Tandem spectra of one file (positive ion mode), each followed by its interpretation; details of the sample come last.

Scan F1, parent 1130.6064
183.1489, 6
169.0967, 5
159.0914, 13
141.1022, 4
136.0756, 17 C8H10NO+
132.0807, 6 C9H10N+
130.0649, 8 C9H8N+
129.1020, 28
120.0807, 8 C8H10N+
110.0712, 45
102.0551, 4
93.0446, 4
87.0551, 5
86.0963, 43 C5H12N+
84.0807, 50 C5H10N+
84.0443, 14 C4H6NO+
83.0602, 7
72.0807, 14 C4H10N+
71.0684, 4
70.0651, 100 C4H8N+
60.0445, 11 C2H6NO+
56.0497, 8 C3H6N+
Call: Likely formula C28H44O11 ([2M+NH4]+, ion C56H92NO22+). Class: Steroids and steroid derivatives. This ion alone may not settle the call. Estimated probability 0.87. RT = 290 s

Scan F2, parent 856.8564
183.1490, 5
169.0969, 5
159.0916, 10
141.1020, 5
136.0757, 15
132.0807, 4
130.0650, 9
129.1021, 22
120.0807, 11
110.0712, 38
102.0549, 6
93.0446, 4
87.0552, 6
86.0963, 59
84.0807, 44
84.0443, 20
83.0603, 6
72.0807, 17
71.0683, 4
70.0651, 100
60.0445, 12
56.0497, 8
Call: Fragments with one fitting formula: 159.0916 C10H11N2+, 136.0757 C8H10NO+, 130.0650 C9H8N+, 129.1021 C6H13N2O+, 120.0807 C8H10N+, 110.0712 C5H8N3+, 102.0549 C4H8NO2+, 87.0552 C3H7N2O+, 86.0963 C5H12N+, 84.0807 C5H10N+, 84.0443 C4H6NO+, 83.0603 C4H7N2+, 72.0807 C4H10N+, 70.0651 C4H8N+, 60.0445 C2H6NO+, 56.0497 C3H6N+. Often a marker: 110.0712 (histidine immonium), 86.0963 (leucine or isoleucine immonium), 84.0807 (lysine or pipecolate immonium); isomers are possible. Formula: undetermined. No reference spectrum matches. RT = 290 s

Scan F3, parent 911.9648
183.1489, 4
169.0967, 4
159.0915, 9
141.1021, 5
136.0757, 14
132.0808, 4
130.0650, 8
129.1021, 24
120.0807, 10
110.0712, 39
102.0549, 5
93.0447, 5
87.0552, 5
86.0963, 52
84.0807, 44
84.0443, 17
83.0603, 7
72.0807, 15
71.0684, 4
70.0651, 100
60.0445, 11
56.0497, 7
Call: Fragments with one fitting formula: 159.0915 C10H11N2+, 141.1021 C7H13N2O+, 136.0757 C8H10NO+, 130.0650 C9H8N+, 129.1021 C6H13N2O+, 120.0807 C8H10N+, 110.0712 C5H8N3+, 102.0549 C4H8NO2+, 87.0552 C3H7N2O+, 86.0963 C5H12N+, 84.0807 C5H10N+, 84.0443 C4H6NO+, 83.0603 C4H7N2+, 72.0807 C4H10N+, 70.0651 C4H8N+, 60.0445 C2H6NO+, 56.0497 C3H6N+. Often a marker: 110.0712 (histidine immonium), 86.0963 (leucine or isoleucine immonium), 84.0807 (lysine or pipecolate immonium); isomers are possible. Formula: undetermined. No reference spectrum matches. RT = 290 s

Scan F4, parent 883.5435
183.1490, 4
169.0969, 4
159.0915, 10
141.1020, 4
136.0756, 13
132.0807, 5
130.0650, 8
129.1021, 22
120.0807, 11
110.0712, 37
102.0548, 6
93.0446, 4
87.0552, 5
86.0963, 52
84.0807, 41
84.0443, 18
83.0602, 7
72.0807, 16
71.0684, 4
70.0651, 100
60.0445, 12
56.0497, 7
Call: Fragments with one fitting formula: 159.0915 C10H11N2+, 136.0756 C8H10NO+, 130.0650 C9H8N+, 129.1021 C6H13N2O+, 120.0807 C8H10N+, 110.0712 C5H8N3+, 102.0548 C4H8NO2+, 87.0552 C3H7N2O+, 86.0963 C5H12N+, 84.0807 C5H10N+, 84.0443 C4H6NO+, 83.0602 C4H7N2+, 72.0807 C4H10N+, 70.0651 C4H8N+, 60.0445 C2H6NO+, 56.0497 C3H6N+. Often a marker: 110.0712 (histidine immonium), 86.0963 (leucine or isoleucine immonium), 84.0807 (lysine or pipecolate immonium); isomers are possible. Formula: undetermined. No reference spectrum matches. RT = 290 s

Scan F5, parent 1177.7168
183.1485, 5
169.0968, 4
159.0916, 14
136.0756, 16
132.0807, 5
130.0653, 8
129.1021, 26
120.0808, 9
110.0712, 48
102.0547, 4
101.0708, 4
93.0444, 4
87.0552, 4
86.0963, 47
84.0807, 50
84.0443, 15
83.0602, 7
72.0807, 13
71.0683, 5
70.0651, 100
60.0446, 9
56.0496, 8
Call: Fragments with one fitting formula: 159.0916 C10H11N2+, 136.0756 C8H10NO+, 130.0653 C9H8N+, 129.1021 C6H13N2O+, 120.0808 C8H10N+, 110.0712 C5H8N3+, 86.0963 C5H12N+, 84.0807 C5H10N+, 84.0443 C4H6NO+, 83.0602 C4H7N2+, 72.0807 C4H10N+, 70.0651 C4H8N+, 60.0446 C2H6NO+, 56.0496 C3H6N+. Often a marker: 136.0756 (tyrosine immonium), 110.0712 (histidine immonium), 86.0963 (leucine or isoleucine immonium); isomers are possible. Formula: undetermined. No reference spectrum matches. RT = 290 s

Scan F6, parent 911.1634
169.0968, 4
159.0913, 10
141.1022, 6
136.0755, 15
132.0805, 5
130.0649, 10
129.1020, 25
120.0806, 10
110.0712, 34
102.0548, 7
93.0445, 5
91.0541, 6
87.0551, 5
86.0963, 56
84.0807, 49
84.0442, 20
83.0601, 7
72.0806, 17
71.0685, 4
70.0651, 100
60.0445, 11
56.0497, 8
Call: Fragments with one fitting formula: 159.0913 C10H11N2+, 141.1022 C7H13N2O+, 136.0755 C8H10NO+, 132.0805 C9H10N+, 130.0649 C9H8N+, 129.1020 C6H13N2O+, 120.0806 C8H10N+, 110.0712 C5H8N3+, 102.0548 C4H8NO2+, 93.0445 C5H5N2+, 91.0541 C7H7+, 86.0963 C5H12N+, 84.0807 C5H10N+, 84.0442 C4H6NO+, 83.0601 C4H7N2+, 72.0806 C4H10N+, 70.0651 C4H8N+, 60.0445 C2H6NO+, 56.0497 C3H6N+. Often a marker: 110.0712 (histidine immonium), 86.0963 (leucine or isoleucine immonium), 84.0807 (lysine or pipecolate immonium); isomers are possible. Formula: undetermined. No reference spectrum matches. RT = 291 s

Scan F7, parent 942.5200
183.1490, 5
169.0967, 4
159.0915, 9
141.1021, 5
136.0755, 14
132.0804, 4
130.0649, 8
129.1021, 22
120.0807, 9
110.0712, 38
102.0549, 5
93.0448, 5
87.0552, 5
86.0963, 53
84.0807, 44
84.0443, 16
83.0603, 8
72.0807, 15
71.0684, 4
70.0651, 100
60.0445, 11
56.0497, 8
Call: Fragments with one fitting formula: 159.0915 C10H11N2+, 141.1021 C7H13N2O+, 136.0755 C8H10NO+, 130.0649 C9H8N+, 129.1021 C6H13N2O+, 120.0807 C8H10N+, 110.0712 C5H8N3+, 87.0552 C3H7N2O+, 86.0963 C5H12N+, 84.0807 C5H10N+, 84.0443 C4H6NO+, 83.0603 C4H7N2+, 72.0807 C4H10N+, 70.0651 C4H8N+, 60.0445 C2H6NO+, 56.0497 C3H6N+. Often a marker: 110.0712 (histidine immonium), 86.0963 (leucine or isoleucine immonium), 84.0807 (lysine or pipecolate immonium); isomers are possible. Formula: undetermined. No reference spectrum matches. RT = 291 s

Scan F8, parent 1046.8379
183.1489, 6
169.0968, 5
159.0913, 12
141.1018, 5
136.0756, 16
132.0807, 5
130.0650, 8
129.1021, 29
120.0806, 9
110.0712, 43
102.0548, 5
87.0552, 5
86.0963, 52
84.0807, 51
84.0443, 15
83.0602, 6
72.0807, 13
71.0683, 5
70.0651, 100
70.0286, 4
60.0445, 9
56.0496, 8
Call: Fragments with one fitting formula: 159.0913 C10H11N2+, 141.1018 C7H13N2O+, 136.0756 C8H10NO+, 132.0807 C9H10N+, 130.0650 C9H8N+, 129.1021 C6H13N2O+, 120.0806 C8H10N+, 110.0712 C5H8N3+, 87.0552 C3H7N2O+, 86.0963 C5H12N+, 84.0807 C5H10N+, 84.0443 C4H6NO+, 83.0602 C4H7N2+, 72.0807 C4H10N+, 70.0651 C4H8N+, 60.0445 C2H6NO+, 56.0496 C3H6N+. Often a marker: 136.0756 (tyrosine immonium), 110.0712 (histidine immonium), 86.0963 (leucine or isoleucine immonium); isomers are possible. Formula: undetermined. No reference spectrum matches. RT = 291 s

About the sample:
Source: Mus musculus
Acquired on: Q Exactive
Sample metadata: material: cecum; extract: 70% methanol; genotype: Baat knockout
Project: BAAT knockout mouse metabolome
Repository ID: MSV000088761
